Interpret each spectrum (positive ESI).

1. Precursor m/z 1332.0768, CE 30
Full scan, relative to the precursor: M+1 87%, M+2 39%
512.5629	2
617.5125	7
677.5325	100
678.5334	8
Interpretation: Ion formula probably C78H148NaO14+. This ion alone may not settle the call. Some main peaks are unassigned, so the spectrum may be mixed. It comes off at 896 s.

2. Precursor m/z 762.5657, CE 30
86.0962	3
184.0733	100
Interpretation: A weak lead: PC 33:1;O, C41H81NO9P, [M]+. The spectrum may be mixed. It comes off at 898 s.
Assigned peaks: 184.0733 = C5H15NO4P+

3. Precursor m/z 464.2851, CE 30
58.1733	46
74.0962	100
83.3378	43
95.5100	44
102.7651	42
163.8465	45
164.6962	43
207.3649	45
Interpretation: Ion formula probably C22H42NO9+. This ion alone may not settle the call. Some main peaks are unassigned, so the spectrum may be mixed. The spectrum may be mixed. It comes off at 896 s.

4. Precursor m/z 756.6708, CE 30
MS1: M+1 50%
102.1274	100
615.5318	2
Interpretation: Ion formula probably C45H90NO7+. A better scan would help confirm this. It comes off at 895 s.

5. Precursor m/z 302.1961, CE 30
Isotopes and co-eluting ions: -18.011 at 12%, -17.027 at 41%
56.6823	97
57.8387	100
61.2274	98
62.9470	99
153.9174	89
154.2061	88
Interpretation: Ion formula probably C15H28NO5+. A better scan would help confirm this. Some main peaks are unassigned, so the spectrum may be mixed. It comes off at 894 s.

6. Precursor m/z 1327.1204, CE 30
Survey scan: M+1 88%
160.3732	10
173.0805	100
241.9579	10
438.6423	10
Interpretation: Likely formula C39H74O7 ([2M+NH4]+, ion C78H152NO14+). This ion alone may not settle the call. It comes off at 895 s.
Assigned peaks: 173.0805 = C8H13O4+

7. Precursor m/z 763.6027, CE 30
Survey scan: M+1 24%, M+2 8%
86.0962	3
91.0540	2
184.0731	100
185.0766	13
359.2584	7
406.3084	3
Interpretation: Likely the lipid PC 34:0 (C42H84NO8P, [M+H]+). What was isolated is the M+1 isotope of that ion. It comes off at 897 s.

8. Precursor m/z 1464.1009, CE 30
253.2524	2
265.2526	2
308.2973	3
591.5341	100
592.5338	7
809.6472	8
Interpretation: The ion is C80H157N2O16P2+. This ion alone may not settle the call. Some main peaks are unassigned, so the spectrum may be mixed. It comes off at 897 s.

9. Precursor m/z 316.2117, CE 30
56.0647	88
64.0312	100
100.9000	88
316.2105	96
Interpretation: Ion formula probably C16H30NO5+. A better scan would help confirm this. The spectrum may be mixed. It comes off at 894 s.

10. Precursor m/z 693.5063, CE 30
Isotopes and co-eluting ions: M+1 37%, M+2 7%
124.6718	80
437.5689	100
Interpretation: Ion formula probably C39H74KO7+. This ion alone may not settle the call. Some main peaks are unassigned, so the spectrum may be mixed. It comes off at 896 s.

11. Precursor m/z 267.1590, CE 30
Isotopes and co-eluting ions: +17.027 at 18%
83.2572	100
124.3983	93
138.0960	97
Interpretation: Ion formula probably C15H23O4+. A better scan would help confirm this. Some main peaks are unassigned, so the spectrum may be mixed. It comes off at 894 s.

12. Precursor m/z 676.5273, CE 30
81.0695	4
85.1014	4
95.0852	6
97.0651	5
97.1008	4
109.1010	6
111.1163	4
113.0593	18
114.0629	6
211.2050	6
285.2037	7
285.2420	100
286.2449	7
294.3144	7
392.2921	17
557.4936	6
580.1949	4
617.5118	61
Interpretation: Small ions: 113.0593 C6H9O2+, 109.1010 C8H13+, 95.0852 C7H11+. Formula: undetermined. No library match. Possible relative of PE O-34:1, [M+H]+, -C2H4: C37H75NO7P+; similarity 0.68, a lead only. It comes off at 896 s.

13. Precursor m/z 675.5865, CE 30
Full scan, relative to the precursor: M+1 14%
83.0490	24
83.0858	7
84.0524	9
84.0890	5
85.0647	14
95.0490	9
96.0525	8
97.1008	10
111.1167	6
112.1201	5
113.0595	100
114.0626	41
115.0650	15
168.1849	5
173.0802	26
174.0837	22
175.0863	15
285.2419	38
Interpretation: Small ions: 173.0802 C8H13O4+, 113.0595 C6H9O2+, 111.1167 C8H15+, 97.1008 C7H13+, 95.0490 C6H7O+, 85.0647 C5H9O+, 83.0858 C6H11+, 83.0490 C5H7O+. Formula: undetermined. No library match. It comes off at 896 s.

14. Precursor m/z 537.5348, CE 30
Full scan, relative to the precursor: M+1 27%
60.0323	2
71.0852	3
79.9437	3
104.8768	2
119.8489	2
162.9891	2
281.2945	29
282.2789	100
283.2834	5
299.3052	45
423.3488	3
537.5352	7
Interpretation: Tentatively N-[2-(hexadecanoylamino)ethyl]hexadecanamide, CCCCCCCCCCCCCCCC(=O)NCCNC(=O)CCCCCCCCCCCCCCC or a related isomer (C34H68N2O2, [M+H]+). It comes off at 898 s.
Structure candidates for C34H68N2O2 [M+H]+, most likely first: N-[2-(hexadecanoylamino)ethyl]hexadecanamide, CCCCCCCCCCCCCCCC(=O)NCCNC(=O)CCCCCCCCCCCCCCC (0.67); other (0.33)
Assigned peaks: 281.2945 = C18H37N2+; 282.2789 = C18H36NO+; 299.3052 = C18H39N2O+; 537.5352 = precursor

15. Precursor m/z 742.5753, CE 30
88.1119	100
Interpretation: Ion formula probably C42H81NO7P+. The spectrum may be mixed. It comes off at 897 s.
Assigned peaks: 88.1119 = C5H14N+

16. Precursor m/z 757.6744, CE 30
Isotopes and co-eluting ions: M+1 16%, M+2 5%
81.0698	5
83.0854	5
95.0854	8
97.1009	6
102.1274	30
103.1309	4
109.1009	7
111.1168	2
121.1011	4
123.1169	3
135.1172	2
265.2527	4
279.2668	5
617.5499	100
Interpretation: Ion formula probably C45H90NO7+. What was isolated is the M+1 isotope of that ion. It comes off at 896 s.

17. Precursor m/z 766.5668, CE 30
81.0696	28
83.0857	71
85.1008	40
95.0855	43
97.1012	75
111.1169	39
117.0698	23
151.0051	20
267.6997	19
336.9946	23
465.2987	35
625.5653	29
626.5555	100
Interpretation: Small ions: 117.0698 C9H9+, 111.1169 C8H15+, 97.1012 C7H13+, 95.0855 C7H11+, 85.1008 C6H13+, 83.0857 C6H11+, 81.0696 C6H9+. Formula: undetermined. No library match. It comes off at 896 s.

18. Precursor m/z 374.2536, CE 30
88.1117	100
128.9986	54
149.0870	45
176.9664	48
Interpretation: Ion formula probably C19H36NO6+. A better scan would help confirm this. Some main peaks are unassigned, so the spectrum may be mixed. The spectrum may be mixed. It comes off at 895 s.

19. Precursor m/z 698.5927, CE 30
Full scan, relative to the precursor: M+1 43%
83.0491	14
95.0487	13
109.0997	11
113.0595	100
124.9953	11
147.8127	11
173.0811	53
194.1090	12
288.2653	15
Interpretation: Ion formula probably C41H80NO7+. A better scan would help confirm this. It comes off at 895 s.
Assigned peaks: 83.0491 = C5H7O+; 95.0487 = C6H7O+; 113.0595 = C6H9O2+; 173.0811 = C8H13O4+; 194.1090 = C15H14+•

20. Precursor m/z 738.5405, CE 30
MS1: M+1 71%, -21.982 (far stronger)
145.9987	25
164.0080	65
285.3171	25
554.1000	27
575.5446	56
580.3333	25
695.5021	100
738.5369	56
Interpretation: Ion formula probably C40H78NNaO7P+. A better scan would help confirm this. It comes off at 896 s.

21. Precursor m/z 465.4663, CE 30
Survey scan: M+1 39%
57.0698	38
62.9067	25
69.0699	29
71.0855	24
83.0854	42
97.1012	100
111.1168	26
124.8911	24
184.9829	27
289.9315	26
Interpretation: Ion formula probably C31H61O2+. It comes off at 897 s.
Assigned peaks: 57.0698 = C4H9+; 69.0699 = C5H9+; 71.0855 = C5H11+; 83.0854 = C6H11+; 97.1012 = C7H13+; 111.1168 = C8H15+

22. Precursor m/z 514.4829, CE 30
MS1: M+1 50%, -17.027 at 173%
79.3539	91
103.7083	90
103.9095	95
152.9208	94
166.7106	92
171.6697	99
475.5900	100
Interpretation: The ion is C31H64NO4+. A better scan would help confirm this. Some main peaks are unassigned, so the spectrum may be mixed. It comes off at 897 s.

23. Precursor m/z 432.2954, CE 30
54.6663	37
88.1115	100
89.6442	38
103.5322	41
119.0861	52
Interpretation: Ion formula probably C22H42NO7+. A better scan would help confirm this. The spectrum may be mixed. It comes off at 896 s.
Assigned peaks: 88.1115 = C5H14N+; 119.0861 = C9H11+

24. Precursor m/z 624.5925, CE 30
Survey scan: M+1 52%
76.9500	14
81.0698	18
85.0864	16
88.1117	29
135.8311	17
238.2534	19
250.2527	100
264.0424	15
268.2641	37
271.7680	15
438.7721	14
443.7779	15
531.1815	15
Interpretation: A weak lead: Cer 39:1;O3, C39H77NO4, [M+H]+. It comes off at 894 s.
Assigned peaks: 81.0698 = C6H9+; 88.1117 = C5H14N+; 238.2534 = C16H32N+; 250.2527 = C17H32N+

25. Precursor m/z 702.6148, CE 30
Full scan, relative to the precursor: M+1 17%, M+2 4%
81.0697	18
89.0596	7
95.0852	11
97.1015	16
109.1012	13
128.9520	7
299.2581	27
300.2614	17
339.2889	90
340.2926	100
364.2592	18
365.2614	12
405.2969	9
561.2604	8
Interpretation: Ion formula probably C41H82NO7+. What was isolated is the M+2 isotope of that ion. It comes off at 897 s.

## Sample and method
Species: Caenorhabditis elegans
Instrument: Thermo Orbitrap ID-X Tribrid
Sample: time: day 1 adult; genotype: wild type; medium: NGM plates with OP50, 51 mM NaCl; method: positive mode lipidomics, C18; material: whole worms (day 1 adults); sample source: C.Elegans tissue
Title: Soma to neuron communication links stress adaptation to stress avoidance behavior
